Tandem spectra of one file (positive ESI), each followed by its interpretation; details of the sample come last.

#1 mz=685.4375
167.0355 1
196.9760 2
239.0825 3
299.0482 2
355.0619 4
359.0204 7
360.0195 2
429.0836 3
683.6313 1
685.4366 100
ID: Best ion formula, uncertain: C42H63NaO4P+. Another ion of the same compound would help confirm this. tR 531 s.

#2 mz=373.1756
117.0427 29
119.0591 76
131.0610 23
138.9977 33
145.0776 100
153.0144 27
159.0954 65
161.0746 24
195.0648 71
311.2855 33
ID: Best ion formula, uncertain: C20H25N2O5+. Another ion of the same compound would help confirm this. Some main peaks are unassigned, so the spectrum may be mixed. tR 341 s.

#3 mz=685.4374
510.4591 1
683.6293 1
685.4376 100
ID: Best ion formula, uncertain: C37H67O7P2+. A better scan would help confirm this. tR 436 s.

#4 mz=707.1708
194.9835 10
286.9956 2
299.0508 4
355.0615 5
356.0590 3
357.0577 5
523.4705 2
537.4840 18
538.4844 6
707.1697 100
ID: Formula: undetermined. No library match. tR 412 s.

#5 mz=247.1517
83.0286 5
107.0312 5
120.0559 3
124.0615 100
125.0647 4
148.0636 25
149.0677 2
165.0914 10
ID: Formula: undetermined. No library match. tR 409 s.

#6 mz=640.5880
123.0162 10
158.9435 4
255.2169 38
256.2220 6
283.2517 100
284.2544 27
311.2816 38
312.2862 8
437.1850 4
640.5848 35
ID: Best ion formula, uncertain: C39H78NO5+. tR 495 s.

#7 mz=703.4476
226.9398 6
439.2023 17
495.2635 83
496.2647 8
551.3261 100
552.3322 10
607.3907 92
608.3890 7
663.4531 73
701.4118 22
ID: Best ion formula, uncertain: C42H65NaO5P+. (p = 0.87). tR 508 s.

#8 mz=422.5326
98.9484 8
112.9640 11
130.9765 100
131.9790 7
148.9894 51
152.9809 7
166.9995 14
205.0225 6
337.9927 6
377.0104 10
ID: Reads as inorganic or metal-containing ion. (p = 0.80). tR 299 s.

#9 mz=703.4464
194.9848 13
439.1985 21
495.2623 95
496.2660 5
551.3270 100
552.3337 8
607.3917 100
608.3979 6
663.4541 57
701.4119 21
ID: Best ion formula, uncertain: C42H65NaO5P+. (p = 0.87). tR 507 s.

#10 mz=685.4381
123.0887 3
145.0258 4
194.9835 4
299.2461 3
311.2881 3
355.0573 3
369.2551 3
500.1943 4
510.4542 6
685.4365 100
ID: Ion formula C42H63NaO4P+; adduct and structure open. Another ion of the same compound would help confirm this. tR 421 s.

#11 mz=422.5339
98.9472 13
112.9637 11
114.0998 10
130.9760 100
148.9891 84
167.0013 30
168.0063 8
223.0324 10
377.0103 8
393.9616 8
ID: Reads as inorganic or metal-containing ion. (p = 0.80). tR 297 s.

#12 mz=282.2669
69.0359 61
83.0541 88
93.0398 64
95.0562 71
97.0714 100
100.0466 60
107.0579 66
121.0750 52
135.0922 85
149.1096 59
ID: Formula: undetermined. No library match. tR 359 s.

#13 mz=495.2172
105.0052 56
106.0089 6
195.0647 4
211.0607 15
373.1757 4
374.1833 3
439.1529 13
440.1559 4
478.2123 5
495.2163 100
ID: Precursor loses C4H8 to 439.1529. Candidate ion formulas, none certain: C24H35N2O7S+ (74% of fragment height). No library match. tR 304 s.

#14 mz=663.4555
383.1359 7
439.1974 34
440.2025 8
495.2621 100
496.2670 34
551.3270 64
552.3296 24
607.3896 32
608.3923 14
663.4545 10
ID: Ion formula C42H64O4P+; adduct and structure open. A better scan would help confirm this. tR 500 s.

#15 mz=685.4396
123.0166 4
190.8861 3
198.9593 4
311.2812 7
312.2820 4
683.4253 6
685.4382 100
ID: Best ion formula, uncertain: C42H63NaO4P+. Another ion of the same compound would help confirm this. tR 476 s.

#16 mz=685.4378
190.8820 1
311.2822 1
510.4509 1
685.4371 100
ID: Best ion formula, uncertain: C37H67O7P2+. A better scan would help confirm this. tR 439 s.

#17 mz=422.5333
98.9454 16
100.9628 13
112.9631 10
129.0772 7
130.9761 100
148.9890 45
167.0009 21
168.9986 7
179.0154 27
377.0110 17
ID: Reads as inorganic or metal-containing ion. (p = 0.80). tR 301 s.

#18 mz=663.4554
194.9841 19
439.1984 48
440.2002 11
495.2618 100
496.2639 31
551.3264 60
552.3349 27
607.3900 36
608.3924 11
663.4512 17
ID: Precursor loses C4H8 to 607.3900. Ion formula C42H64O4P+; adduct and structure open. A better scan would help confirm this. tR 441 s.

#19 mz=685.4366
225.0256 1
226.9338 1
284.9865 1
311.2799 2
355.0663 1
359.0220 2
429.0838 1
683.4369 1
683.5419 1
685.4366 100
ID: Ion formula C42H63NaO4P+; adduct and structure open. Another ion of the same compound would help confirm this. tR 535 s.

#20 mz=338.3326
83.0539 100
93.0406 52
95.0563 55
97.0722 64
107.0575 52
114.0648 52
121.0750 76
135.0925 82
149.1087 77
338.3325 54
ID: Formula: undetermined. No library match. tR 408 s.

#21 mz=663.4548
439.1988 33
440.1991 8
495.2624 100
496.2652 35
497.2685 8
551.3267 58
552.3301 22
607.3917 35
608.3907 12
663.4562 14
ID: Precursor loses C4H8 to 607.3917. Ion formula C42H64O4P+; adduct and structure open. A better scan would help confirm this. tR 438 s.

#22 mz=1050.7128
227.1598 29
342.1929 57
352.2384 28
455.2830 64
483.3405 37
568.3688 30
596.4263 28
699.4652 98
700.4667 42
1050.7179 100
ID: Formula: undetermined. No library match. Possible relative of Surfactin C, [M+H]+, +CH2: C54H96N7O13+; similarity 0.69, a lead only. tR 391 s.

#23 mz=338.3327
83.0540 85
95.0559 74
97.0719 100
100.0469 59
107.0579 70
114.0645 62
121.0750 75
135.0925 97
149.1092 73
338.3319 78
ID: Formula: undetermined. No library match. tR 410 s.

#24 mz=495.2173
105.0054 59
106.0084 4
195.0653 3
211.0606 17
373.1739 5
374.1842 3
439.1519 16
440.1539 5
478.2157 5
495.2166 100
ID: Candidate ion formulas, none certain: C24H35N2O7S+ (68% of fragment height). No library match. tR 308 s.

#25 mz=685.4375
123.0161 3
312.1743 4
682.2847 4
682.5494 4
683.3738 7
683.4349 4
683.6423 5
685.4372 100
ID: Ion formula C42H63NaO4P+; adduct and structure open. Another ion of the same compound would help confirm this. tR 475 s.

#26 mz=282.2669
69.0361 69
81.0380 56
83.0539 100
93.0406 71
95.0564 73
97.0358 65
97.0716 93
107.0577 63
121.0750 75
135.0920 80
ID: Formula: undetermined. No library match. tR 361 s.

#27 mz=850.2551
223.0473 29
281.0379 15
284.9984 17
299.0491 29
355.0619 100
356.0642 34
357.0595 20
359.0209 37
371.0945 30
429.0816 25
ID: Best ion formula, uncertain: C42H44NO18+. Another ion of the same compound would help confirm this. (p = 0.71). tR 459 s.

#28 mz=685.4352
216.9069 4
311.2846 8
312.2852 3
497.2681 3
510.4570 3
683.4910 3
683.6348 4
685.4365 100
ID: Best ion formula, uncertain: C42H63NaO4P+. Another ion of the same compound would help confirm this. tR 469 s.

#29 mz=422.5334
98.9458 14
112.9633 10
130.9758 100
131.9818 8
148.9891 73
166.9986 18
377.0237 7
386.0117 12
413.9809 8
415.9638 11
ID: Reads as inorganic or metal-containing ion. (p = 0.80). tR 298 s.

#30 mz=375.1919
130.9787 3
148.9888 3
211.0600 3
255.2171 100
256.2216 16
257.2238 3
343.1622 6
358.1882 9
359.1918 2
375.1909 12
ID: Best ion formula, uncertain: C20H27N2O5+. Another ion of the same compound would help confirm this. Some main peaks are unassigned, so the spectrum may be mixed. tR 289 s.

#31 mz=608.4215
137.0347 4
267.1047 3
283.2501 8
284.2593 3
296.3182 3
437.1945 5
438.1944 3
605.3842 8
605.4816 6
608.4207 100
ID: Best ion formula, uncertain: C31H64NO6P2+. A better scan would help confirm this. tR 476 s.

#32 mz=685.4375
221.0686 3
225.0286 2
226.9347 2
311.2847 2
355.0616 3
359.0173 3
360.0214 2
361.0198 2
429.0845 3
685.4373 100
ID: Ion formula C42H63NaO4P+; adduct and structure open. Another ion of the same compound would help confirm this. tR 534 s.

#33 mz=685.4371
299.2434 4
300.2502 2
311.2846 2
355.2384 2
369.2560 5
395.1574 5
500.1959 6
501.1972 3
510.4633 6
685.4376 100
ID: Best ion formula, uncertain: C37H67O7P2+. A better scan would help confirm this. tR 423 s.

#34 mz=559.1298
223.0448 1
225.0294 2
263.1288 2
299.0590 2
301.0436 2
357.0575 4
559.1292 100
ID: Best ion formula, uncertain: C26H25ClN6NaO3S+. A better scan would help confirm this. (p = 0.69). tR 371 s.
Chance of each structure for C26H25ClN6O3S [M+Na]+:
N#CCCN(C1CCCC1)S(=O)(=O)c1ccc(Nc2ncc3c(n2)-c2ccc(Cl)cc2NC(=O)C3)cc1, p=0.08
[C-]#[N+]CCN(C1CCCC1)S(=O)(=O)c1ccc(Nc2ncc3c(n2)-c2ccc(Cl)cc2NC(=O)C3)cc1, p=0.03
other, p=0.89

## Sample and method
Source: Staphylococcus sp.
MS platform: impact HD
Setting: human skin isolate
Medium: TSB
Extract: SPE HLB, 100% MeOH elution
Material: culture extract of skin isolate
Project: Human Skin Microbiome Isolates
Keywords: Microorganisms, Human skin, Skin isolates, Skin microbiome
